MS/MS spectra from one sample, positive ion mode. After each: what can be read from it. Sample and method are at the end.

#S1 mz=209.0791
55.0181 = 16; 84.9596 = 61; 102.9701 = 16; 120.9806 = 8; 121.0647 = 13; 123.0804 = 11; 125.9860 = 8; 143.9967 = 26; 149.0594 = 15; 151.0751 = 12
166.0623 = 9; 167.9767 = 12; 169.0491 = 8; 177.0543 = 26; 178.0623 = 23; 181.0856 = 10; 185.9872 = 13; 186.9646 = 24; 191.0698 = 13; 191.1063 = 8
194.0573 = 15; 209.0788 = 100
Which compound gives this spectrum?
Neutral losses: H2O to 191.0698. By mass alone: 169.0491 C8H9O4+, 151.0751 C9H11O2+, 123.0804 C8H11O+, 121.0647 C8H9O+, 55.0181 C3H3O+. Elutes at 1.8 min.

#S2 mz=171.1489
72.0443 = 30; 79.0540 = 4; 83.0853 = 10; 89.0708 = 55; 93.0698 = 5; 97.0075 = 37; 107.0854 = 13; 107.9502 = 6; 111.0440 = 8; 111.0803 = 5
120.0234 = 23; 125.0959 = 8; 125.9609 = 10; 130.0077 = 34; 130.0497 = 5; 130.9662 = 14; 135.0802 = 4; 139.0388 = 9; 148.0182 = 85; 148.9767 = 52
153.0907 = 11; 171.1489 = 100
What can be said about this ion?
Ion formula C9H19N2O+; adduct and structure open. A better scan would help confirm this. Much of the strong signal is not assigned to this ion. Elutes at 1.9 min.

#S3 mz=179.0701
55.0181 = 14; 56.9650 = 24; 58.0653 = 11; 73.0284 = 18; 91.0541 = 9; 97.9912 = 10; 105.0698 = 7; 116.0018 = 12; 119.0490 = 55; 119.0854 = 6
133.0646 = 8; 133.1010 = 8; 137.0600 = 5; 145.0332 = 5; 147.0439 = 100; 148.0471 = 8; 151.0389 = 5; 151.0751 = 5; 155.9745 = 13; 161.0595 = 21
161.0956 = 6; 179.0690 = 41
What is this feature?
[M+H]+ of C10H10O3; best candidate, uncertain: Methyl 4-hydroxycinnamate, COC(=O)C=Cc1ccc(O)cc1. Elutes at 1.9 min.
Possible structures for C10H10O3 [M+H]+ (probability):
- Methyl 4-hydroxycinnamate, COC(=O)C=Cc1ccc(O)cc1 0.60
- methyl (2E)-3-(3-hydroxyphenyl)acrylate, COC(=O)C=Cc1cccc(O)c1 0.04
- other 0.36
Assigned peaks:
- 55.0181 C3H3O+ (loss of C7H8O2)
- 73.0284 C3H5O2+ (loss of C7H6O)
- 91.0541 C7H7+ (loss of C3H4O3)
- 105.0698 C8H9+ (loss of C2H2O3)
- 119.0490 C8H7O+ (loss of C2H4O2)
- 133.0646 C9H9O+ (loss of CH2O2)
- 137.0600 C8H9O2+ (loss of C2H2O)
- 147.0439 C9H7O2+ (loss of CH4O)
- 151.0389 C8H7O3+ (loss of C2H4)
- 151.0751 C9H11O2+ (loss of CO)
- 161.0595 C10H9O2+ (loss of H2O)
- 179.0690 C10H11O3+ (precursor)

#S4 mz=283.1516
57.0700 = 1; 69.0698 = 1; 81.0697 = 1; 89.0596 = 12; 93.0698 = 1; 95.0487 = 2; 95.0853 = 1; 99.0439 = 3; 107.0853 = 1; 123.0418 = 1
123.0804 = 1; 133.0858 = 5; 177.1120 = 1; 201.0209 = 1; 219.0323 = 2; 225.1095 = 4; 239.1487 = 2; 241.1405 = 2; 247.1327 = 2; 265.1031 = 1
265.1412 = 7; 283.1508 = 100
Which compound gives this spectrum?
Neutral losses: H2O to 265.1412, C2H2O to 241.1405. By mass alone: 133.0858 C6H13O3+, 107.0853 C8H11+, 99.0439 C5H7O2+, 95.0853 C7H11+, 93.0698 C7H9+, 89.0596 C4H9O2+, 81.0697 C6H9+, 69.0698 C5H9+, 57.0700 C4H9+. Commonly read as 133.0858 (polyethylene glycol unit), 89.0596 (polyethylene glycol unit), though other structures fit. Formula candidates: C13H24NaO5+ (score 0.28, explains 82%). Elutes at 1.9 min.

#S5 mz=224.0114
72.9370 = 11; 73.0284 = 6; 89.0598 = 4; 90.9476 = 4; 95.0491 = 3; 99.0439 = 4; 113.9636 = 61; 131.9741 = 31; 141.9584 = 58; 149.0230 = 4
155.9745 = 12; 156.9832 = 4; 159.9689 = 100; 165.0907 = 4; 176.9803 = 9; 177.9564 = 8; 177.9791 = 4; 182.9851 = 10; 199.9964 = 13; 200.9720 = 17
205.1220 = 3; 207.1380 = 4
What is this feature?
Reads as iron adduct ion (FeC7H10N3O2+). Elutes at 1.9 min.

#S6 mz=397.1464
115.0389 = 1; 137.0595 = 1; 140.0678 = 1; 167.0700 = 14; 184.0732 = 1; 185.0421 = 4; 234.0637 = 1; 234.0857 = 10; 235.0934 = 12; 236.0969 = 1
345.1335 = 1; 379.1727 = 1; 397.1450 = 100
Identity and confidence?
Tentatively Dihydrosyringin, COc1cc(CCCO)cc(OC)c1OC1OC(CO)C(O)C(O)C1O or a related isomer (C17H26O9, [M+Na]+). Elutes at 1.9 min.
Possible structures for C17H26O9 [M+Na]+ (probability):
- Dihydrosyringin, COc1cc(CCCO)cc(OC)c1OC1OC(CO)C(O)C(O)C1O 0.41
- other 0.59
Assigned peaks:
- 137.0595 C8H9O2+
- 167.0700 C9H11O3+
- 185.0421 C6H10NaO5+
- 234.0857 C11H15NaO4+•
- 235.0934 C11H16NaO4+ (loss of C6H10O5)
- 397.1450 C17H26NaO9+ (precursor)

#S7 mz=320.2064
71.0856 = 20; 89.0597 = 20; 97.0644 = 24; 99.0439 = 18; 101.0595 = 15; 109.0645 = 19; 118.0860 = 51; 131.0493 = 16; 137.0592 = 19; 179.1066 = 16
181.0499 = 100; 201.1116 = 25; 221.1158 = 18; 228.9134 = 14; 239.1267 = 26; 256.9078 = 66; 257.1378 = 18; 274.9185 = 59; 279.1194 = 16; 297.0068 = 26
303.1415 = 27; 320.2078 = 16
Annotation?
Ion formula probably C15H30NO6+. A better scan would help confirm this. Elutes at 1.9 min.

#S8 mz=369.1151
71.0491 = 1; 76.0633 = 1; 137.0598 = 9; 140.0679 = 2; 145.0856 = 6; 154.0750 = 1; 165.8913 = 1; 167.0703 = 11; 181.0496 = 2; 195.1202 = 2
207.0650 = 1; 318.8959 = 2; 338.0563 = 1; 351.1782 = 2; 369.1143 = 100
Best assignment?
Ion formula probably C15H22NaO9+. A better scan would help confirm this. Elutes at 1.9 min.
Possible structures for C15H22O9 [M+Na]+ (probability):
- Deutzioside, CC1=COC(OC2OC(CO)C(O)C(O)C2O)C2C3OC3C(O)C12 0.09
- CC(=O)OCC1OC(OC(C)=O)C2OC(C)(C)OC2C1OC(C)=O 0.04
- other 0.87
Assigned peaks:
- 71.0491 C4H7O+
- 137.0598 C8H9O2+
- 145.0856 C7H13O3+
- 167.0703 C9H11O3+
- 181.0496 C9H9O4+ (loss of C6H13NaO5)
- 207.0650 C11H11O4+ (loss of C4H11NaO5)
- 369.1143 C15H22NaO9+ (precursor)

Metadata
Source given for the study: built environment
MS platform: Q Exactive
Material: metal surface swab
Method: C18 positive ESI Q Exactive Plus
Setting: office building
Surface location: garbage_can
Extract: 50% ethanol
Project: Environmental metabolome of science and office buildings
